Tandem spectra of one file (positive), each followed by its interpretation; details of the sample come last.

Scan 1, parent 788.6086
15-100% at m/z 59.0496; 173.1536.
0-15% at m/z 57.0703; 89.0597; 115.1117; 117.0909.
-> Likely formula C40H82O13 ([M+NH4]+, ion C40H86NO13+). Confidence 0.86. Elutes at 7.6 min.
Assigned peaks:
- 57.0703 C4H9+
- 59.0496 C3H7O+
- 89.0597 C4H9O2+
- 115.1117 C7H15O+
- 117.0909 C6H13O2+
- 173.1536 C10H21O2+
Possible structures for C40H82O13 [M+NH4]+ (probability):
- CCCCOCC(C)OCC(C)OCC(C)OCC(C)OCC(C)OCC(C)OCC(C)OCC(C)OCC(C)OCC(C)OCC(C)OCC(C)O (0.40)
- CCCCOC(C)COC(C)COC(C)COC(C)COC(C)COC(C)COC(C)COC(C)COC(C)COC(C)COC(C)COC(C)CO (0.26)
- other (0.34)

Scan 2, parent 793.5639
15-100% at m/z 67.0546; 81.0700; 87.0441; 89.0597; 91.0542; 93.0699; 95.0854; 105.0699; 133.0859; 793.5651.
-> Likely formula C40H82O13 ([M+Na]+, ion C40H82NaO13+). This ion alone may not settle the call. Confidence 0.82. Elutes at 7.7 min.
Assigned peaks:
- 67.0546 C5H7+
- 81.0700 C6H9+
- 87.0441 C4H7O2+
- 89.0597 C4H9O2+
- 91.0542 C7H7+
- 93.0699 C7H9+
- 95.0854 C7H11+
- 105.0699 C8H9+
- 793.5651 precursor

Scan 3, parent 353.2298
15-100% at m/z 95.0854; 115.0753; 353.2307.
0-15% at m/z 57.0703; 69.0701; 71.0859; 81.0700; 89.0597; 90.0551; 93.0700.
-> Tentative composition C18H34NaO5+. This ion alone may not settle the call. Confidence 0.62. Elutes at 7.7 min.
Assigned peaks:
- 57.0703 C4H9+
- 69.0701 C5H9+
- 71.0859 C5H11+
- 81.0700 C6H9+
- 93.0700 C7H9+
- 95.0854 C7H11+
- 115.0753 C6H11O2+
- 353.2307 precursor

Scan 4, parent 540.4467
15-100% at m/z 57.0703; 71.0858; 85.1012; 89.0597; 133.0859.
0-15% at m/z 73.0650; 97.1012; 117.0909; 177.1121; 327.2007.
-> [M+NH4]+ of C28H58O8; a weak lead is CCCCCCCCCCCCCCOCCOCCOCCOCCOCCOCCOCCO or something close to it. Class: Organooxygen compounds. Confidence 0.61. Elutes at 7.7 min.
Assigned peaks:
- 57.0703 C4H9+
- 71.0858 C5H11+
- 73.0650 C4H9O+
- 85.1012 C6H13+
- 97.1012 C7H13+
- 117.0909 C6H13O2+
- 327.2007 C14H31O8+
Possible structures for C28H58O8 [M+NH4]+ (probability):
- CCCCCCCCCCCCCCOCCOCCOCCOCCOCCOCCOCCO (0.61)
- other (0.39)

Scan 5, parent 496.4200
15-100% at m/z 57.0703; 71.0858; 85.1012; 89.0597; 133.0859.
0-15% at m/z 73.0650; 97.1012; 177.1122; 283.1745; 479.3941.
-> [M+NH4]+ of C26H54O7; a weak lead is 3,6,9,12,15,18-Hexaoxadotriacontan-1-ol, CCCCCCCCCCCCCCOCCOCCOCCOCCOCCOCCO or something close to it. Confidence 0.58. Elutes at 7.7 min.
Assigned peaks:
- 57.0703 C4H9+
- 71.0858 C5H11+
- 73.0650 C4H9O+
- 85.1012 C6H13+
- 97.1012 C7H13+
- 283.1745 C12H27O7+
- 479.3941 C26H55O7+ (NH3 lost)
Possible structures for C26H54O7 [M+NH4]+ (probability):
- 3,6,9,12,15,18-Hexaoxadotriacontan-1-ol, CCCCCCCCCCCCCCOCCOCCOCCOCCOCCOCCO (0.58)
- other (0.42)

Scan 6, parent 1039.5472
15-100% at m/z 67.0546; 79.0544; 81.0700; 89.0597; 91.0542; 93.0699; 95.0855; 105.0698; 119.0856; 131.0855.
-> Small ions: 131.0855 C10H11+, 119.0856 C9H11+, 105.0698 C8H9+, 95.0855 C7H11+, 93.0699 C7H9+, 91.0542 C7H7+, 89.0597 C4H9O2+, 81.0700 C6H9+, 79.0544 C6H7+, 67.0546 C5H7+. Possible markers: 91.0542 (benzyl or tropylium), 89.0597 (polyethylene glycol unit). No confident formula. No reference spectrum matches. Elutes at 7.7 min.

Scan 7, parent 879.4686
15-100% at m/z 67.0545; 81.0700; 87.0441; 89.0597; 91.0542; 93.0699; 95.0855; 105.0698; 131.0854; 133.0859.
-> Tentative composition C44H72NaO16+. This ion alone may not settle the call. Confidence 0.62. Elutes at 7.7 min.
Assigned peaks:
- 67.0545 C5H7+
- 81.0700 C6H9+
- 87.0441 C4H7O2+
- 89.0597 C4H9O2+
- 91.0542 C7H7+
- 93.0699 C7H9+
- 95.0855 C7H11+
- 105.0698 C8H9+
- 131.0854 C10H11+

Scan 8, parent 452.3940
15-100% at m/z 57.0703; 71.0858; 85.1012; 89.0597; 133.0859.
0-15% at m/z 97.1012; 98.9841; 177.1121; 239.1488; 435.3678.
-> [M+NH4]+ of C24H50O6; a weak lead is CCCCCCCCCCCCCCOCCOCCOCCOCCOCCO or something close to it. Confidence 0.55. Elutes at 7.7 min.
Assigned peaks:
- 57.0703 C4H9+
- 71.0858 C5H11+
- 85.1012 C6H13+
- 97.1012 C7H13+
- 239.1488 C10H23O6+
- 435.3678 C24H51O6+ (NH3 lost)
Possible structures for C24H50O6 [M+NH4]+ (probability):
- CCCCCCCCCCCCCCOCCOCCOCCOCCOCCO (0.55)
- other (0.45)

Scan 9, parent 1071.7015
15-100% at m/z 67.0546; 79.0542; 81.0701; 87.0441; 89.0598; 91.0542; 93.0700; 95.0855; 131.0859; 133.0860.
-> Likely formula C52H104O20 ([M+Na]+, ion C52H104NaO20+). This ion alone may not settle the call. Confidence 0.77. Elutes at 7.8 min.
Assigned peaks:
- 67.0546 C5H7+
- 79.0542 C6H7+
- 81.0701 C6H9+
- 87.0441 C4H7O2+
- 89.0598 C4H9O2+
- 91.0542 C7H7+
- 93.0700 C7H9+
- 95.0855 C7H11+
- 131.0859 C10H11+

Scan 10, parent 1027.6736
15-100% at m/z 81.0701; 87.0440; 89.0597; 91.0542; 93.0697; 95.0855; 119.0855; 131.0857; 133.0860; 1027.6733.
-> Likely formula C50H100O19 ([M+Na]+, ion C50H100NaO19+). This ion alone may not settle the call. Confidence 0.84. Elutes at 7.8 min.
Assigned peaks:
- 81.0701 C6H9+
- 87.0440 C4H7O2+
- 89.0597 C4H9O2+
- 91.0542 C7H7+
- 93.0697 C7H9+
- 95.0855 C7H11+
- 119.0855 C9H11+
- 131.0857 C10H11+
- 1027.6733 precursor

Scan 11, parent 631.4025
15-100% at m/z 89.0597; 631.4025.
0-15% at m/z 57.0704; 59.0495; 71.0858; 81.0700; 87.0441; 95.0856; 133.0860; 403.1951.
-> Small ions: 95.0856 C7H11+, 89.0597 C4H9O2+, 87.0441 C4H7O2+, 81.0700 C6H9+, 71.0858 C5H11+, 59.0495 C3H7O+, 57.0704 C4H9+. Possible markers: 89.0597 (polyethylene glycol unit). Candidate ion formulas, none certain: C33H59O11+ 0.23. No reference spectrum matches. Elutes at 7.8 min.

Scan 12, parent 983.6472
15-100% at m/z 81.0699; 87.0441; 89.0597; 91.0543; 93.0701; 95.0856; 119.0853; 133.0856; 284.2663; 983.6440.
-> Likely formula C48H96O18 ([M+Na]+, ion C48H96NaO18+). This ion alone may not settle the call. Confidence 0.86. Elutes at 7.8 min.
Assigned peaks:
- 81.0699 C6H9+
- 87.0441 C4H7O2+
- 89.0597 C4H9O2+
- 91.0543 C7H7+
- 93.0701 C7H9+
- 95.0856 C7H11+
- 119.0853 C9H11+
- 983.6440 precursor

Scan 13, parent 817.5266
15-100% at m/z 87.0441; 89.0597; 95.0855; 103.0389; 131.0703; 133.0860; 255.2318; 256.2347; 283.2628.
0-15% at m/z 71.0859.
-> Likely formula C41H78O14 ([M+Na]+, ion C41H78NaO14+). This ion alone may not settle the call. Confidence 0.83. Elutes at 7.8 min.
Assigned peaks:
- 71.0859 C5H11+
- 87.0441 C4H7O2+
- 89.0597 C4H9O2+
- 95.0855 C7H11+
- 103.0389 C4H7O3+
- 131.0703 C6H11O3+
- 255.2318 C16H31O2+
- 283.2628 C18H35O2+

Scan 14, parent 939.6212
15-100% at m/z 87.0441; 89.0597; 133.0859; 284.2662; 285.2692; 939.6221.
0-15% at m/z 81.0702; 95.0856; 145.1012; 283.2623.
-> [M+Na]+ of C46H92O17; a weak lead is CCCCCCCCCCCCCCCC(=O)OCCOCCOCCOCCOCCOCCOCCOCCOCCOCCOCCOCCOCCOCCOCCO or something close to it. Class: Fatty Acyls. This ion alone may not settle the call. Confidence 0.66. Elutes at 7.8 min.
Assigned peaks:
- 81.0702 C6H9+
- 87.0441 C4H7O2+
- 89.0597 C4H9O2+
- 95.0856 C7H11+
- 145.1012 C11H13+
- 283.2623 C18H35O2+
- 939.6221 precursor

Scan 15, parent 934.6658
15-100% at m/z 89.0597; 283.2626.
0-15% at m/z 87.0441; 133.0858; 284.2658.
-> Likely CCCCCCCCCCCCCCCC(=O)OCCOCCOCCOCCOCCOCCOCCOCCOCCOCCOCCOCCOCCOCCOCCO or a close isomer (C46H92O17, [M+NH4]+). Class: Fatty Acyls. Confidence 0.71. Elutes at 7.8 min.
Assigned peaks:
- 87.0441 C4H7O2+
- 89.0597 C4H9O2+
- 283.2626 C18H35O2+
Possible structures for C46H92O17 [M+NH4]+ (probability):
- CCCCCCCCCCCCCCCC(=O)OCCOCCOCCOCCOCCOCCOCCOCCOCCOCCOCCOCCOCCOCCOCCO (0.71)
- other (0.29)

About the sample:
Organism or sample type: Homo sapiens
Mass spectrometer: Q Exactive
Study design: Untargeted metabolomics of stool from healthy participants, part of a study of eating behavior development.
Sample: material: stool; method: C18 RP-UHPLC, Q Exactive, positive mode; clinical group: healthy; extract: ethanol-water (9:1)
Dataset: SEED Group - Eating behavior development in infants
Tags: Metabolomics
